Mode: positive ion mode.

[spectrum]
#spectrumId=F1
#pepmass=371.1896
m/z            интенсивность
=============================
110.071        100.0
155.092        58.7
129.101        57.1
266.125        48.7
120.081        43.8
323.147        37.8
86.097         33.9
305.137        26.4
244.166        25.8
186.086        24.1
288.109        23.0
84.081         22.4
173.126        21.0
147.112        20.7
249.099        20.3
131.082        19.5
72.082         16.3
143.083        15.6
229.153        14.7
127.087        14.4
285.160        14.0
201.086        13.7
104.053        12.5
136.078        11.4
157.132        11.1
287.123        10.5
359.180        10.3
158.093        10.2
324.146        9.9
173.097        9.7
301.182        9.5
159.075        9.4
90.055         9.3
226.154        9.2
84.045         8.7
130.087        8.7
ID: Small ions: 90.055 C3H8NO2+, 86.097 C5H12N+, 84.081 C5H10N+, 72.082 C4H10N+. No confident formula. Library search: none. RT 2.7 min.

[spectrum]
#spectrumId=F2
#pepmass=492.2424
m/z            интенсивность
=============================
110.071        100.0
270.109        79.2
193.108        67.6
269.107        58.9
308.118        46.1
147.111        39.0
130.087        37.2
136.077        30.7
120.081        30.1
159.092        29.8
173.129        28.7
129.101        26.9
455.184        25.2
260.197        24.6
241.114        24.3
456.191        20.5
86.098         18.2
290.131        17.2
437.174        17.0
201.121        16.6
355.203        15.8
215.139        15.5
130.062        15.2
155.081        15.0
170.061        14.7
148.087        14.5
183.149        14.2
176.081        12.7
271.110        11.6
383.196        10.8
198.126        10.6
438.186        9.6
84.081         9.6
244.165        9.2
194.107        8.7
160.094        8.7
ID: Small ions: 147.111 C6H15N2O2+, 86.098 C5H12N+, 84.081 C5H10N+. No confident formula. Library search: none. RT 3.1 min.

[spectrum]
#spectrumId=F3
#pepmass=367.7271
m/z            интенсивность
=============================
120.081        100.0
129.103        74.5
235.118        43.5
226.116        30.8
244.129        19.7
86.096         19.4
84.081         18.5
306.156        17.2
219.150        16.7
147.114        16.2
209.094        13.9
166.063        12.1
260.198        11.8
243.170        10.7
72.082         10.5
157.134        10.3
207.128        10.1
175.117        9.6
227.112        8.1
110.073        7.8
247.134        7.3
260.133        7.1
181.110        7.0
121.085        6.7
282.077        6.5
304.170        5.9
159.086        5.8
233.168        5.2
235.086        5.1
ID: Small ions: 86.096 C5H12N+, 84.081 C5H10N+, 72.082 C4H10N+. No confident formula. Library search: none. RT 3.4 min.

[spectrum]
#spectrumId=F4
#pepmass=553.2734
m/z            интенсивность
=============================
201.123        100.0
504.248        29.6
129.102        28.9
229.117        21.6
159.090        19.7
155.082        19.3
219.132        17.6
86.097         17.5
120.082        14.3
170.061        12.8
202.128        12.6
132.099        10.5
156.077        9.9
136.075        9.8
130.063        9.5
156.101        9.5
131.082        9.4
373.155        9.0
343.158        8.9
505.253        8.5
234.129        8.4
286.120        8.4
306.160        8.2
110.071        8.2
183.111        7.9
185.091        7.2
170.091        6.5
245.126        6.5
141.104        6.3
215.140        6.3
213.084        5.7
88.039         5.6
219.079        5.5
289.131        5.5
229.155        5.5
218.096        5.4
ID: Small ions: 88.039 C3H6NO2+, 86.097 C5H12N+. No confident formula. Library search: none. RT 3.5 min.

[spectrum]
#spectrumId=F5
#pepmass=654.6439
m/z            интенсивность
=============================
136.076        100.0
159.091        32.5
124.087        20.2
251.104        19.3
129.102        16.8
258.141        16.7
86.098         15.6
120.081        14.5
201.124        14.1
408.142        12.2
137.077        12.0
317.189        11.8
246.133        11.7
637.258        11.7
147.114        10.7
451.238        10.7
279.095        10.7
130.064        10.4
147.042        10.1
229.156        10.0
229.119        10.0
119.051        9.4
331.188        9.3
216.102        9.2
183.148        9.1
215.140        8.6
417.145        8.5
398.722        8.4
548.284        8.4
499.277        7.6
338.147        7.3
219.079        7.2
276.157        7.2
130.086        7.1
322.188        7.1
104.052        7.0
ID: Small ions: 86.098 C5H12N+. Formula candidates: C41H84NO4+ (48% of fragment height). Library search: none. RT 3.6 min.

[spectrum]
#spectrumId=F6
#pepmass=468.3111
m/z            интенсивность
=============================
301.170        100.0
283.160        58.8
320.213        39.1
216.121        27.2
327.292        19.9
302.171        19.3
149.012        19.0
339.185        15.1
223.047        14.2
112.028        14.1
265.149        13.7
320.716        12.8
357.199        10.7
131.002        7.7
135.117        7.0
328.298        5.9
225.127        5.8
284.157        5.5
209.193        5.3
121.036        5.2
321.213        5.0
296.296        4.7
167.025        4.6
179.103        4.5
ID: Composition C22H47NO7P+; not identified further. A better scan would help confirm this. RT 6.7 min.

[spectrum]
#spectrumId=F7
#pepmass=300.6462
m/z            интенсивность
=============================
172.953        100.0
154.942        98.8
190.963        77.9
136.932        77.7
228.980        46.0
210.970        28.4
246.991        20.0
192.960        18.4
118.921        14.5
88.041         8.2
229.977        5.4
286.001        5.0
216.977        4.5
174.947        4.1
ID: Likely inorganic or metal-containing ion. Estimated probability 0.80. RT 6.9 min.

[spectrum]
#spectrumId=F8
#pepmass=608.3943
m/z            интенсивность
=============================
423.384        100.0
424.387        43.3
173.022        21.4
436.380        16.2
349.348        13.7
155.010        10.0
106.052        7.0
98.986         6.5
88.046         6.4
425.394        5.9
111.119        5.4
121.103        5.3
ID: A weak lead: LPS 24:1, C30H58NO9P, [M+H]+. Estimated probability 0.69. RT 8.5 min.
Fragment ions: 436.380 = C27H50NO3+; 423.384 = C27H51O3+; 349.348 = C24H45O+; 155.010 = C3H8O5P+; 121.103 = C9H13+; 111.119 = C8H15+

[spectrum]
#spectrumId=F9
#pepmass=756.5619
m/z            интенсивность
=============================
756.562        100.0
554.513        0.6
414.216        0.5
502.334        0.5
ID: Best ion formula, uncertain: C40H79NNaO10+. Estimated probability 0.53. RT 9.4 min.
Fragment ions: 756.562 = precursor; 554.513 = C34H68NO4+

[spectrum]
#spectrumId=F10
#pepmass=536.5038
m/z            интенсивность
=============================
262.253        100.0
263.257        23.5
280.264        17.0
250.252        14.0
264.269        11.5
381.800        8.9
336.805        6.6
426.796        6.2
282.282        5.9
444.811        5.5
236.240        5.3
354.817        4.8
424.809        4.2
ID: A weak lead: Cer 34:2;O2, C34H65NO3, [M+H]+. Estimated probability 0.53. RT 10.4 min.
Fragment ions: 282.282 = C18H36NO+; 280.264 = C18H34NO+; 264.269 = C18H34N+; 262.253 = C18H32N+; 250.252 = C17H32N+; 236.240 = C16H30N+

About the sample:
Sample origin: Mus musculus
Acquired on: impact
Study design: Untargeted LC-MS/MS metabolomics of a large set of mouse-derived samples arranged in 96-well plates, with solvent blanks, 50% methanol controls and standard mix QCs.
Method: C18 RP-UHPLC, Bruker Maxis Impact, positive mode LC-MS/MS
